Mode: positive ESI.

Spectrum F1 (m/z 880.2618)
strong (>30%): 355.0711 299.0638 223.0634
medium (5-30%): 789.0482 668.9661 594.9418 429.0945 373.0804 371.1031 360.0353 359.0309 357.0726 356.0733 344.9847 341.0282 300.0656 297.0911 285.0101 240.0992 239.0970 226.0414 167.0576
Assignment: Reads as siloxane background ion. This scan alone may not settle the call. (p = 0.93). It comes off at 8.8 min.

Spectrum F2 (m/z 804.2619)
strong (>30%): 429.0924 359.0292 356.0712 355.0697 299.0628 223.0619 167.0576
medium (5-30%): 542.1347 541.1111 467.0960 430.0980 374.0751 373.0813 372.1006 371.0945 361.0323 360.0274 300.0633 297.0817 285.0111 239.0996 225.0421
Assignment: Reads as siloxane background ion. This scan alone may not settle the call. (p = 0.93). It comes off at 9.1 min.

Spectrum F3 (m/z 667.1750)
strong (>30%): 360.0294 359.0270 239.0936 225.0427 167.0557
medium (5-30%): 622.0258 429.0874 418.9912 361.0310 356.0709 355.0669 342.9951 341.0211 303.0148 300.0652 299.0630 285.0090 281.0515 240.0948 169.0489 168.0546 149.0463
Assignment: Reads as siloxane background ion. (p = 0.95). It comes off at 8.7 min.

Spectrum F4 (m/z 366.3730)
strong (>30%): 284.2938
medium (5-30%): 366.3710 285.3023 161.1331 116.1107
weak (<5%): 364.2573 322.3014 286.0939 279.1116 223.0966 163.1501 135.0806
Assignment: Likely N-cyclohexyloctadecanamide, CCCCCCCCCCCCCCCCCC(=O)NC1CCCCC1 or a close isomer (C24H47NO, [M+H]+). (p = 0.75). It comes off at 8.8 min.
Ranked candidates for C24H47NO [M+H]+: N-cyclohexyloctadecanamide, CCCCCCCCCCCCCCCCCC(=O)NC1CCCCC1, p=0.75; other, p=0.25
Fragment ions: 161.1331 = C12H17+; 284.2938 = C18H38NO+ loss of C6H10; 366.3710 = C24H48NO+ precursor

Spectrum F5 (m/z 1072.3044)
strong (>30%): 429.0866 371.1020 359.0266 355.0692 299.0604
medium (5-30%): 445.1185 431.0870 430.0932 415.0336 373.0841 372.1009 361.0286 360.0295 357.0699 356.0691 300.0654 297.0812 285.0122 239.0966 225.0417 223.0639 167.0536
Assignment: Reads as siloxane background ion. (p = 0.95). It comes off at 8.7 min.

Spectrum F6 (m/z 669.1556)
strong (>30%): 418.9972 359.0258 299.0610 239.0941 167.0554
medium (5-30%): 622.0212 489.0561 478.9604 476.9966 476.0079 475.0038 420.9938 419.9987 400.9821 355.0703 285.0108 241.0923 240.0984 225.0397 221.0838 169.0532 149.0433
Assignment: Reads as siloxane background ion. (p = 0.95). It comes off at 9.2 min.

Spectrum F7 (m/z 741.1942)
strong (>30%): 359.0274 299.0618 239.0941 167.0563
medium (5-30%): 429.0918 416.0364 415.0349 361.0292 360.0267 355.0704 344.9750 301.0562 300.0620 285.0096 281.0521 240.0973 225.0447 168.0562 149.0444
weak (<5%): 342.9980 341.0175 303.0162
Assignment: Reads as siloxane background ion. (p = 0.95). It comes off at 9.1 min.

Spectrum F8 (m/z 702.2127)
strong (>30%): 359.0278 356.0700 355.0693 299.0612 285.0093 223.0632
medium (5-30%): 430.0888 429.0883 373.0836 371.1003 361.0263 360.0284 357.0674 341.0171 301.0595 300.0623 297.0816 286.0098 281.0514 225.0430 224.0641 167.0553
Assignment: Reads as siloxane background ion. (p = 0.95). It comes off at 8.6 min.

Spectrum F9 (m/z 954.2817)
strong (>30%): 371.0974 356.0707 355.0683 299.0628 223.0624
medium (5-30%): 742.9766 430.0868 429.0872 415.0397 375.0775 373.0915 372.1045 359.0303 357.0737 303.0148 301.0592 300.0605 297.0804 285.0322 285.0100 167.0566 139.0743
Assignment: Reads as siloxane background ion. (p = 0.95). It comes off at 9.1 min.

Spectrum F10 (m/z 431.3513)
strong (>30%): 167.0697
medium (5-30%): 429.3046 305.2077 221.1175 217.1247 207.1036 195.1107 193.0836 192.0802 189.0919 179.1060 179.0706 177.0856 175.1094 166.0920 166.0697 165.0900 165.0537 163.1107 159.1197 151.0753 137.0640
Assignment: Best ion formula, uncertain: C28H47O3+. This scan alone may not settle the call. (p = 0.81). It comes off at 9.2 min.
Fragment ions: 151.0753 = C9H11O2+; 163.1107 = C11H15O+; 165.0537 = C9H9O3+; 165.0900 = C10H13O2+; 179.0706 = C10H11O3+; 179.1060 = C11H15O2+; 221.1175 = C13H17O3+

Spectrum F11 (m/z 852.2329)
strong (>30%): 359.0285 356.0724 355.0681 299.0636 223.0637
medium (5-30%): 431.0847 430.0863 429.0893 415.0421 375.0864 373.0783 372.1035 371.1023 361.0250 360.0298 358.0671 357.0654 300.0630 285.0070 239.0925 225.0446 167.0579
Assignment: Reads as siloxane background ion. (p = 0.95). It comes off at 8.8 min.

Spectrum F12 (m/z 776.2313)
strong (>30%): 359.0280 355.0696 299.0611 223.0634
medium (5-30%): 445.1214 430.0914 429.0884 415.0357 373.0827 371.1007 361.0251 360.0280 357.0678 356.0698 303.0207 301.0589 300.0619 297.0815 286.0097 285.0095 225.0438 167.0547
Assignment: Reads as siloxane background ion. (p = 0.95). It comes off at 9.1 min.

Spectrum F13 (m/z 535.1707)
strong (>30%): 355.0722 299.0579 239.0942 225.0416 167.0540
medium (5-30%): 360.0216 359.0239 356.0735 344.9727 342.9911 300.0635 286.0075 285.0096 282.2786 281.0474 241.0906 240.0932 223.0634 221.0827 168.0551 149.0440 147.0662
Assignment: Reads as siloxane background ion. (p = 0.95). It comes off at 9.0 min.

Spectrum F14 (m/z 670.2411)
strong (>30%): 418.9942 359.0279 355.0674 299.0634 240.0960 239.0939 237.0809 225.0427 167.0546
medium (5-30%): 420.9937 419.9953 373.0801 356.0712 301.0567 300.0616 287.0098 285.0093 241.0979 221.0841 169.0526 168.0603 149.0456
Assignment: Reads as siloxane background ion. (p = 0.95). It comes off at 8.9 min.

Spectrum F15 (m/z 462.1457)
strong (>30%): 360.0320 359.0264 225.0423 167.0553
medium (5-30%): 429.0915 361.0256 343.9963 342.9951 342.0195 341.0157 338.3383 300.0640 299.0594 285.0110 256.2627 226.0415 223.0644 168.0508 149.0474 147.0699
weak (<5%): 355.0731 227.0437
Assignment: Reads as siloxane background ion. (p = 0.95). It comes off at 9.1 min.

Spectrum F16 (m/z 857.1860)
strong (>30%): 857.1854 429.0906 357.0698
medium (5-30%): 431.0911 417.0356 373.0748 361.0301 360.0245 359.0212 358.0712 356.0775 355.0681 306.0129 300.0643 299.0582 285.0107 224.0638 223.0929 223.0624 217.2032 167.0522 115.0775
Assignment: Reads as siloxane background ion. This scan alone may not settle the call. (p = 0.93). It comes off at 8.8 min.

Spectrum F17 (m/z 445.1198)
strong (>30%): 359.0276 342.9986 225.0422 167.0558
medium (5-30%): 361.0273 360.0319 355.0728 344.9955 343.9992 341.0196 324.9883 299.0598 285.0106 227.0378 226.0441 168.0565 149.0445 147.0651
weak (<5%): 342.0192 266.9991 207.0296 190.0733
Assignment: Reads as siloxane background ion. (p = 0.95). It comes off at 8.9 min.

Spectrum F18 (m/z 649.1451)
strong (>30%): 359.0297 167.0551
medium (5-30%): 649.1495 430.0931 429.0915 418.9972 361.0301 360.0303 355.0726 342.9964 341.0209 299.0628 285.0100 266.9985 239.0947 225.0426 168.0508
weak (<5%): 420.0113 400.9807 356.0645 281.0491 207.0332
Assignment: Reads as siloxane background ion. (p = 0.95). It comes off at 8.6 min.

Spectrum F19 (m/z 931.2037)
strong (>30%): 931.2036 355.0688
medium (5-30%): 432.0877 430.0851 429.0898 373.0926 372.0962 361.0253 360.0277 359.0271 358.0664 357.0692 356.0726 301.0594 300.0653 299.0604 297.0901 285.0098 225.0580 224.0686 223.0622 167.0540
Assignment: Reads as siloxane background ion. (p = 0.95). It comes off at 9.1 min.

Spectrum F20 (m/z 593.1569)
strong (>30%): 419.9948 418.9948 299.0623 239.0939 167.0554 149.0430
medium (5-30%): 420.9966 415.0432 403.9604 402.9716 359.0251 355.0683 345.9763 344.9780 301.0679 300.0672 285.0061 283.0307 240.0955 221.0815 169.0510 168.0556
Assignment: Reads as siloxane background ion. This scan alone may not settle the call. (p = 0.93). It comes off at 8.7 min.

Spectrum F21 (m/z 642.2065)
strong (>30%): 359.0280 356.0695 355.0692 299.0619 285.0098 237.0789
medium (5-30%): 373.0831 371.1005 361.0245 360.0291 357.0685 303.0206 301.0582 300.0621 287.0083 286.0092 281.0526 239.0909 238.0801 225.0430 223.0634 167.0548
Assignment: Reads as siloxane background ion. (p = 0.95). It comes off at 8.9 min.

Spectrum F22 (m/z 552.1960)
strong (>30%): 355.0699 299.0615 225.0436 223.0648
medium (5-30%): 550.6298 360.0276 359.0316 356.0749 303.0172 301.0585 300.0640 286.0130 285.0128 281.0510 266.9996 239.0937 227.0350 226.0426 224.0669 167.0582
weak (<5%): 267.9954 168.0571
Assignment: Reads as siloxane background ion. (p = 0.95). It comes off at 8.9 min.

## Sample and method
Acquired on: maXis
Run details: run type: blank; method: C18 reversed phase LC, maXis Q-TOF, ESI positive
Data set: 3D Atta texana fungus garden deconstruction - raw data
Tags: Atta texana, Fungus-growing Atta texana
Repository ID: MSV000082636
